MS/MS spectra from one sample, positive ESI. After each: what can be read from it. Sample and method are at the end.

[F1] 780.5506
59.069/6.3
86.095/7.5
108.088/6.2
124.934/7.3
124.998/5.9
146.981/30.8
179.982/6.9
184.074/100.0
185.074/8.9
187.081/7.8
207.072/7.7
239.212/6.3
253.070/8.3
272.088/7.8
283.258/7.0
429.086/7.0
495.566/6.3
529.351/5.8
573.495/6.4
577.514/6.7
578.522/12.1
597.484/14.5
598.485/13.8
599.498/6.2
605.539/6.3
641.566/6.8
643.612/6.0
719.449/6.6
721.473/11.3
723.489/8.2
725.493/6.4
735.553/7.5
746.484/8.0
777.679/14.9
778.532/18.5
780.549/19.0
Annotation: Likely formula C44H78NO8P ([M+H]+, ion C44H79NO8P+). Elutes at 776 s.
Annotated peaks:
- 597.484 C32H70O7P+
- 598.485 C38H64NO4+
- 780.549 C44H79NO8P+ precursor

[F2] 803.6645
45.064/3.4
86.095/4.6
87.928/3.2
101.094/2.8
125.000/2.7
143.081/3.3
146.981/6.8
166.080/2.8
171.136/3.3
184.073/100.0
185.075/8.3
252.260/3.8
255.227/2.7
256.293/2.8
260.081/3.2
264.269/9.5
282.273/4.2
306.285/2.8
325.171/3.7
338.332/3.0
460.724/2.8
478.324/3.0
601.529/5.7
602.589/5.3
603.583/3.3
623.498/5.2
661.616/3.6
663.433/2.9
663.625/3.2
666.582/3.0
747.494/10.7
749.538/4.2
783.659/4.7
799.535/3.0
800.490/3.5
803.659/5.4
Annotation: Ion formula probably C45H92N2O7P+. Elutes at 637 s.
Annotated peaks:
- 602.589 C40H76NO2+
- 803.659 C45H92N2O7P+ precursor

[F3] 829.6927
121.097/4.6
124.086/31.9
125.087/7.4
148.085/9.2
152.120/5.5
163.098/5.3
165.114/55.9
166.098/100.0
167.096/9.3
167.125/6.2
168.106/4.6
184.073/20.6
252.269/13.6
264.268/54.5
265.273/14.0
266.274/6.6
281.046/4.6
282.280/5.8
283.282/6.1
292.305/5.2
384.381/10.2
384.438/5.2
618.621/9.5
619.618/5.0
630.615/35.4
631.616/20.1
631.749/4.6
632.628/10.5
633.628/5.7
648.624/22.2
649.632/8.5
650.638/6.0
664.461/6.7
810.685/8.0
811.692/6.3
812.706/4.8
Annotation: Ion formula probably C48H94NO9+. What was isolated is the M+1 isotope of that ion. Elutes at 720 s.

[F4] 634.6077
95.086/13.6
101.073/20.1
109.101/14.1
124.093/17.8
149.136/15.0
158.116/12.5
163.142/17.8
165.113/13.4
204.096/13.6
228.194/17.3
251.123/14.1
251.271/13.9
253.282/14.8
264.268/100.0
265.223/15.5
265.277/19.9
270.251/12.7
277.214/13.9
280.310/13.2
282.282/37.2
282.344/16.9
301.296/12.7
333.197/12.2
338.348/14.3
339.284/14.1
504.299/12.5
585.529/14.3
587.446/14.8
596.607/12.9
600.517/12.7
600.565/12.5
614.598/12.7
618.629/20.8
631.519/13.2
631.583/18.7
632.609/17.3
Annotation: By mass alone: 109.101 C8H13+, 95.086 C7H11+. Elutes at 683 s.

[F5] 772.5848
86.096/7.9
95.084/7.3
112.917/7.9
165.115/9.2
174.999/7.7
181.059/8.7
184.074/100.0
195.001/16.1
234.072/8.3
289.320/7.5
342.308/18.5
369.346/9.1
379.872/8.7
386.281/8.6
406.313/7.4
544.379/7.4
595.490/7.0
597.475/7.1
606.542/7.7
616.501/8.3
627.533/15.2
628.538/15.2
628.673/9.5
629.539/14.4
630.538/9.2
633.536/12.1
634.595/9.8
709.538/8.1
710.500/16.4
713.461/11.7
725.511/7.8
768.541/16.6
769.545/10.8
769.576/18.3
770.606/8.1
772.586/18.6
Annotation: Ion formula probably C43H83NO8P+. Elutes at 783 s.
Annotated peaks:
- 86.096 C5H12N+
- 386.281 C21H41NO3P+
- 406.313 C28H40NO+
- 544.379 C29H55NO6P+
- 627.533 C41H71O4+
- 633.536 C40H74O3P+
- 772.586 C43H83NO8P+ precursor

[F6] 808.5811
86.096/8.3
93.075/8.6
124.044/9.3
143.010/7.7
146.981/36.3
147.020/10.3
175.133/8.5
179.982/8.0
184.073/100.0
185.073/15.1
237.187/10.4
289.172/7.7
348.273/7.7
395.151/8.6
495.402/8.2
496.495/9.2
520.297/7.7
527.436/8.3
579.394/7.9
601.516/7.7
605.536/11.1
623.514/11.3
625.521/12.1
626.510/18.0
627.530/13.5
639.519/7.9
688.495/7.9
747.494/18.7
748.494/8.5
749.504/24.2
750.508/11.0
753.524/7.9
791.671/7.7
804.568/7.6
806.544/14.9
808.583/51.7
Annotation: Ion formula probably C44H84NNaO8P+. Elutes at 687 s.
Annotated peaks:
- 86.096 C5H12N+
- 146.981 C2H5NaO4P+
- 175.133 C9H19O3+
- 179.982 C5H4NNaO3P+
- 348.273 C18H38NO5+
- 495.402 C28H56NaO5+
- 601.516 C37H70NaO4+
- 688.495 C37H71NO8P+
- 808.583 C44H84NNaO8P+ precursor

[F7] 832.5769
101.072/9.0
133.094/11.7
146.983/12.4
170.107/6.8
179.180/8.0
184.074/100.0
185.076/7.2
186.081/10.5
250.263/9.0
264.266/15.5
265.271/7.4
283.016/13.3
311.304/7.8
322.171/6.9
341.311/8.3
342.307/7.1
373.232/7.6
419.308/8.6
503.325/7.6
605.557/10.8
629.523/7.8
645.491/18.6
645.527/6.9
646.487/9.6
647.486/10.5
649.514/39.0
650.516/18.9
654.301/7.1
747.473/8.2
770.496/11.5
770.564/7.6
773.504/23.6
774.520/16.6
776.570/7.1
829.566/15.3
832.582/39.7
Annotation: Neutral losses: C3H9N to 773.504. By mass alone: 101.072 C4H9N2O+. Elutes at 786 s.

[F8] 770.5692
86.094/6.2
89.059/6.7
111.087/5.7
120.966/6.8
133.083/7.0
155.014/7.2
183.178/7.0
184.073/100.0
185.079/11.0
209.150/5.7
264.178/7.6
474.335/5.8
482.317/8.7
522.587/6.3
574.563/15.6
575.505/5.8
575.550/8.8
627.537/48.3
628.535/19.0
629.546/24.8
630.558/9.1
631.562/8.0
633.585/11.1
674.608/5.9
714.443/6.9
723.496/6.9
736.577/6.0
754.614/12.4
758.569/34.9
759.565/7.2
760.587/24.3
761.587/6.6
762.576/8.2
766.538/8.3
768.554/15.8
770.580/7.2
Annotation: Ion formula probably C43H81NO8P+. Elutes at 640 s.
Annotated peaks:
- 474.335 C25H49NO5P+
- 575.505 C37H67O4+
- 627.537 C41H71O4+
- 630.558 C37H77NO4P+
- 633.585 C41H77O4+
- 674.608 C43H80NO4+
- 770.580 C43H81NO8P+ precursor

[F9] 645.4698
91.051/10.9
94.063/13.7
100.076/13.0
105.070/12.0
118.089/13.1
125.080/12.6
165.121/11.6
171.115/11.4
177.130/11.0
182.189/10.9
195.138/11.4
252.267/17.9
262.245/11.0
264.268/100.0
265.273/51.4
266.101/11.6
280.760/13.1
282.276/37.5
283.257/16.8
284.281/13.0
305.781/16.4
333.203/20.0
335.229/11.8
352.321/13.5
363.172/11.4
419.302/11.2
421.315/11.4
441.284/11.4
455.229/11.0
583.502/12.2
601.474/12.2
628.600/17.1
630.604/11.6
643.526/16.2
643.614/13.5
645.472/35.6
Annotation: By mass alone: 105.070 C8H9+, 100.076 C5H10NO+. Elutes at 677 s.

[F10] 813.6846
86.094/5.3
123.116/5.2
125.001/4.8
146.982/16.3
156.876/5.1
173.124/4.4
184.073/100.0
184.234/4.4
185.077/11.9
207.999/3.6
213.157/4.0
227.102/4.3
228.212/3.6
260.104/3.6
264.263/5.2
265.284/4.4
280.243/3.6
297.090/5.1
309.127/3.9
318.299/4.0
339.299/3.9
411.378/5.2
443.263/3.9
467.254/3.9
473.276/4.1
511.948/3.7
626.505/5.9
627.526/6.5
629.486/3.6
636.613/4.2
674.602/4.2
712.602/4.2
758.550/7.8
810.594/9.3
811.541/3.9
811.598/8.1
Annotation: Probably SM 42:2;O2, C47H93N2O6P, as [M+H]+. Elutes at 679 s.
Annotated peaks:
- 123.116 C9H15+
- 125.001 C2H6O4P+
- 627.526 C36H72N2O4P+
- 712.602 C42H83NO5P+

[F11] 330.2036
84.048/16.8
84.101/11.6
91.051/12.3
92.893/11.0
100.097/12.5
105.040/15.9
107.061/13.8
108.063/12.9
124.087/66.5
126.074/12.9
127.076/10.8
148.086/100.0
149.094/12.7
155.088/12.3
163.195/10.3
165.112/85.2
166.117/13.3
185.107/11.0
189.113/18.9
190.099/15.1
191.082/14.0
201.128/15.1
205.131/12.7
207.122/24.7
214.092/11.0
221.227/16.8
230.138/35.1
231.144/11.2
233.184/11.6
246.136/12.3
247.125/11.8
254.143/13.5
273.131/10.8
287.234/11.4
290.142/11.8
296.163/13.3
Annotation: By mass alone: 127.076 C7H11O2+, 124.087 C6H10N3+, 107.061 C6H7N2+. Elutes at 791 s.

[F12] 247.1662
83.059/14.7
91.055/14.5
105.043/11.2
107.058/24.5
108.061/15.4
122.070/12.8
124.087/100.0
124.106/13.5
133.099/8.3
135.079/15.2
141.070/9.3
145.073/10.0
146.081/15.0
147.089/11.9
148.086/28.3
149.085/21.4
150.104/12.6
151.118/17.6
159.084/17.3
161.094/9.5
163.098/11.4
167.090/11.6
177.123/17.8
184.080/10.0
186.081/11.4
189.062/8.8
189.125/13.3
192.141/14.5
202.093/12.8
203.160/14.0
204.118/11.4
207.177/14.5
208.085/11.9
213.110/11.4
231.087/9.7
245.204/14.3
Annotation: Ion formula probably C12H19N6+. A better scan would help confirm this. Some main peaks are unassigned, so the spectrum may be mixed. Elutes at 784 s.

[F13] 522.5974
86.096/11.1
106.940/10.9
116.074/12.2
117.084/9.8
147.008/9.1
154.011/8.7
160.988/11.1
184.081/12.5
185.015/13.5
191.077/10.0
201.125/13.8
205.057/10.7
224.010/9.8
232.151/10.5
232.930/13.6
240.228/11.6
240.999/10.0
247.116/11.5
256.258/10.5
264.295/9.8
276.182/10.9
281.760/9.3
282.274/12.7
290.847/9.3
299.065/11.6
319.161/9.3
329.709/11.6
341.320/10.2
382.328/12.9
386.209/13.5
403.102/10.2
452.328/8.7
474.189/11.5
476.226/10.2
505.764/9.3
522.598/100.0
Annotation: Ion formula probably C36H76N+. Some main peaks are unassigned, so the spectrum may be mixed. Elutes at 800 s.

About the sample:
Species named by the depositors: Homo sapiens
MS platform: maXis
Study design: Co-cultures of cystic fibrosis sputum samples with fermented food samples were grown in the WinCF system. Designs include fermented foods alone, sputum alone, sputum with food, and fermented foods at varying pH.
Run details: material: fermented food; food sample: FF6
Project: CF Sputum vs. Food
